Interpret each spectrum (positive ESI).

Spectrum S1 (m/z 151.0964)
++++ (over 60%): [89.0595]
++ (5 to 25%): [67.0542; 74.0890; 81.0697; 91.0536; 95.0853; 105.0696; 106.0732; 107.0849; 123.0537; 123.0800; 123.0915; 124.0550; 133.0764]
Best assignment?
Ion C6H15O4+, likely [M+H]+ of C6H14O4; structure open. Elutes at 133 s.

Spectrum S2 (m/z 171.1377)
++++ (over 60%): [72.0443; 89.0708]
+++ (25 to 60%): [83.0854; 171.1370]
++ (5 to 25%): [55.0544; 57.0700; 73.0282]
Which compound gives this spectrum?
Ion C10H19O2+, likely [M+H]+ of C10H18O2; structure open. Much of the strong signal is not assigned to this ion. Elutes at 484 s.

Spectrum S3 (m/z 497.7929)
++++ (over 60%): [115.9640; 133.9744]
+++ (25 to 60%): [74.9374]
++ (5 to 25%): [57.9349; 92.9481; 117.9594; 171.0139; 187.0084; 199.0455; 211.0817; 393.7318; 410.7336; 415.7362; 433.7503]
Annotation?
Likely inorganic or metal-containing ion. Elutes at 498 s.

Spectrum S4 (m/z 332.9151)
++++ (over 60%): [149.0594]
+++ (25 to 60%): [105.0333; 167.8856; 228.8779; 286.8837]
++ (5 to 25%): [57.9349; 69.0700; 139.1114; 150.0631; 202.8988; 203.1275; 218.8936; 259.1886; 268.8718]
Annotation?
Likely inorganic or metal-containing ion. This scan alone may not settle the call. Elutes at 409 s.

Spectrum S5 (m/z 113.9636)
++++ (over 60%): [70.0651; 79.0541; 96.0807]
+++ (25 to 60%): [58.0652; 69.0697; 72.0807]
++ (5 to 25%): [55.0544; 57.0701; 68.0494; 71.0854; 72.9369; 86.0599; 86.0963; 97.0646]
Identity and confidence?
No formula scored well. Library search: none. Elutes at 287 s.

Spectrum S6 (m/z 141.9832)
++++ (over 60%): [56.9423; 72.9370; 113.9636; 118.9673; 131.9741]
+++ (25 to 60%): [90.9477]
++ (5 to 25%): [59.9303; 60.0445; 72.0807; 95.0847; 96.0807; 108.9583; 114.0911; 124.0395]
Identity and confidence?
Likely inorganic or metal-containing ion. Elutes at 182 s.

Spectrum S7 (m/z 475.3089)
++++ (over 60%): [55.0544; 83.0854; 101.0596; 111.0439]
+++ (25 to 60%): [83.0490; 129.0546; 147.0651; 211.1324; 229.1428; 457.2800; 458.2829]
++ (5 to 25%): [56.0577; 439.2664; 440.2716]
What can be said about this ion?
Ion C24H44NO8+, likely [M+NH4]+ of C24H40O8; structure open. What was isolated is the M+1 isotope of that ion. Elutes at 448 s.

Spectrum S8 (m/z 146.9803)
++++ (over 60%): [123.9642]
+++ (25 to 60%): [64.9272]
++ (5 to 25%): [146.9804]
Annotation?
Likely inorganic or metal-containing ion. Elutes at 230 s.

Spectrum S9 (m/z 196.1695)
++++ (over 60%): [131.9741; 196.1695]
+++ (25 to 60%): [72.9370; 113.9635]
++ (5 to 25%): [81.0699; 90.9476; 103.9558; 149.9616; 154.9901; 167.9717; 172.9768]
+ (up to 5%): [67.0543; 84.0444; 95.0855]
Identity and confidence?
Best ion formula, uncertain: C12H22NO+. Much of the strong signal is not assigned to this ion. Elutes at 356 s.

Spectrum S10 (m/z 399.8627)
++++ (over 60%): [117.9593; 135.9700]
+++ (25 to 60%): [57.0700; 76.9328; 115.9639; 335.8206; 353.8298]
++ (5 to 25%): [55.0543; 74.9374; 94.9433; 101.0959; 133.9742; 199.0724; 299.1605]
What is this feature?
Likely inorganic or metal-containing ion. Elutes at 459 s.

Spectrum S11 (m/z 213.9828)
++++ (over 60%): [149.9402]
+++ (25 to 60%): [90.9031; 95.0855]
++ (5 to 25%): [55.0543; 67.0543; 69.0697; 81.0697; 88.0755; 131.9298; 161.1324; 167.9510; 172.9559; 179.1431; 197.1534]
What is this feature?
Likely iron adduct ion: FeC6H9N3Cl+. Elutes at 331 s.

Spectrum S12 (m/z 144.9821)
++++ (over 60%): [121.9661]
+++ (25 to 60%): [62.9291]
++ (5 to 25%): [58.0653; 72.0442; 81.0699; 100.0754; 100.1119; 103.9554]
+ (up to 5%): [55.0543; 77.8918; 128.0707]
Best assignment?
No formula scored well. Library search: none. Elutes at 188 s.

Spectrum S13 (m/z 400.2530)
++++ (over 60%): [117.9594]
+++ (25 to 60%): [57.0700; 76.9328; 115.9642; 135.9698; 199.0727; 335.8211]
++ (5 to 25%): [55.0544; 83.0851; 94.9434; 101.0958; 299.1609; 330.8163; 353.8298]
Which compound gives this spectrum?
Best ion formula, uncertain: C18H40O7P+. What was isolated is the M+1 isotope of that ion. Elutes at 456 s.

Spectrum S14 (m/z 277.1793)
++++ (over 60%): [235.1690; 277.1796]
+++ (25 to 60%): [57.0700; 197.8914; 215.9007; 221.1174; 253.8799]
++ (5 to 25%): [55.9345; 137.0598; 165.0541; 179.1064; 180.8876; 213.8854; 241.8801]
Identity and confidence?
Best ion formula, uncertain: C17H25O3+. Elutes at 123 s.

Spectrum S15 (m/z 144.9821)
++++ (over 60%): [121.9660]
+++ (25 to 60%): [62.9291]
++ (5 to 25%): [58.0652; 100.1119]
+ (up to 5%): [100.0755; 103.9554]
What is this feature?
No formula scored well. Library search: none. Elutes at 242 s.

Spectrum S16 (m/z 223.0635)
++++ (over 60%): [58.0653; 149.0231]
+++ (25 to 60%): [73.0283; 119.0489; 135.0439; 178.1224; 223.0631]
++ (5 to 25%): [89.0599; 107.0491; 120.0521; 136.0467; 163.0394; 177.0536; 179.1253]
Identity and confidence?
Low-mass fragments fit 107.0491 C7H7O+, 89.0599 C4H9O2+, 73.0283 C3H5O2+, 58.0653 C3H8N+. No formula scored well. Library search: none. Elutes at 115 s.

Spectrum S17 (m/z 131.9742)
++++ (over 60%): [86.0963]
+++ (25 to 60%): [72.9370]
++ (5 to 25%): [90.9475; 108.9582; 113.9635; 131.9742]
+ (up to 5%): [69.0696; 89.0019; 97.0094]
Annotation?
Likely iron adduct ion: FeC2H6NO2+. Elutes at 185 s.

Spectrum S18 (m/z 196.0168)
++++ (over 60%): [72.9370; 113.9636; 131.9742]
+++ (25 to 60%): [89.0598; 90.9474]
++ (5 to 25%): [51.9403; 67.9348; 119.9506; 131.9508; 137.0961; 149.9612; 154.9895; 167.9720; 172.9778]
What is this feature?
Likely inorganic or metal-containing ion. Elutes at 319 s.

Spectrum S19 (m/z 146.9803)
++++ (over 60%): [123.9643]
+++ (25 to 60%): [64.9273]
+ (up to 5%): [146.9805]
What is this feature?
Likely inorganic or metal-containing ion. Elutes at 296 s.

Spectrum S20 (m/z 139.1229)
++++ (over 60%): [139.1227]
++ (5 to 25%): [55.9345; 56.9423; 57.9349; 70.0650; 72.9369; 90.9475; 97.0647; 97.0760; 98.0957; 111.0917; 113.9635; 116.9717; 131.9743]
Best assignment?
Likely inorganic or metal-containing ion. Elutes at 230 s.

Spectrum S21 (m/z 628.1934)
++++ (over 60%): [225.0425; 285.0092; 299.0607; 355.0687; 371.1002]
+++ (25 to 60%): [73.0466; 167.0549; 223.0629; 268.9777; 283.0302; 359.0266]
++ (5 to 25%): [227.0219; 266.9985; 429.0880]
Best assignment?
Likely siloxane background ion. Elutes at 479 s.

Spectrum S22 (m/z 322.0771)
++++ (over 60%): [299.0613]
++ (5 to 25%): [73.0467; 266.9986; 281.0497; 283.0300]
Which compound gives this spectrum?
Likely siloxane background ion. Elutes at 499 s.

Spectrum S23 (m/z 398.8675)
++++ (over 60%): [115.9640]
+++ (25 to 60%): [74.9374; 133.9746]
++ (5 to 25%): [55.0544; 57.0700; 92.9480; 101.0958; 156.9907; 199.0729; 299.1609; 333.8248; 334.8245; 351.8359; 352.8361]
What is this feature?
Likely inorganic or metal-containing ion. Elutes at 459 s.

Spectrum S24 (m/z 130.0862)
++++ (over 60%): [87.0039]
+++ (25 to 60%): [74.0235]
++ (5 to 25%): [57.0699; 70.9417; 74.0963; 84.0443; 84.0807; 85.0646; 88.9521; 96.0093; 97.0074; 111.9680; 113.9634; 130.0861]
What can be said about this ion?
Ion formula C6H12NO2+; adduct and structure open. This scan alone may not settle the call. Much of the strong signal is not assigned to this ion. Elutes at 75 s.

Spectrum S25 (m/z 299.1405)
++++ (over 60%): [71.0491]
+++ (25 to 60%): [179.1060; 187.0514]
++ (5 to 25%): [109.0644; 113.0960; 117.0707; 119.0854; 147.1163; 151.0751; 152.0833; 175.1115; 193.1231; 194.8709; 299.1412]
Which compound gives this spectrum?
Candidate ion formulas, none certain: C15H24O4P+ (score 0.51, explains 75%). The first would be C15H23O4P as [M+H]+. If C15H24O4P+: fragments: 187.0514 C8H12O3P+, 175.1115 C12H15O+, 147.1163 C11H15+, 119.0854 C9H11+, 117.0707 C9H9+, 113.0960 C7H13O+, 109.0644 C7H9O+, 71.0491 C4H7O+. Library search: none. Elutes at 408 s.

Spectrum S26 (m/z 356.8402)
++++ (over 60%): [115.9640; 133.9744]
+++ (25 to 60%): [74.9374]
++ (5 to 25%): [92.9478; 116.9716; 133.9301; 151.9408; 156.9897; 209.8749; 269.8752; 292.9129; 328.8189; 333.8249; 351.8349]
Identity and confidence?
Likely inorganic or metal-containing ion. Elutes at 485 s.

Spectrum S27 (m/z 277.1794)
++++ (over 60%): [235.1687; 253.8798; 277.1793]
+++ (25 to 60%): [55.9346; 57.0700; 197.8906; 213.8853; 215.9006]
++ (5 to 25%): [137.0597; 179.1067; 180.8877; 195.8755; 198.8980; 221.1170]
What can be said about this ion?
Best ion formula, uncertain: C17H25O3+. Elutes at 150 s.

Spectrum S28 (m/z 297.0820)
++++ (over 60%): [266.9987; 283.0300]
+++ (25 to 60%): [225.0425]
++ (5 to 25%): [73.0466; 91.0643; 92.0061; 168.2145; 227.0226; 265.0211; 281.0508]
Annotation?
Likely iron adduct ion: FeC10H25O4S+. Elutes at 499 s.

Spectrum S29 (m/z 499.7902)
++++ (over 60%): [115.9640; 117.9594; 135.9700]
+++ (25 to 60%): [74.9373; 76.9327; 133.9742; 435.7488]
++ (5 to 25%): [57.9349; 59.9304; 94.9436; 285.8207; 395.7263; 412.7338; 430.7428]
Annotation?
Likely inorganic or metal-containing ion. Elutes at 489 s.

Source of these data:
MS platform: Q Exactive
This injection: run type: blank
Project: BAAT knockout mouse metabolome
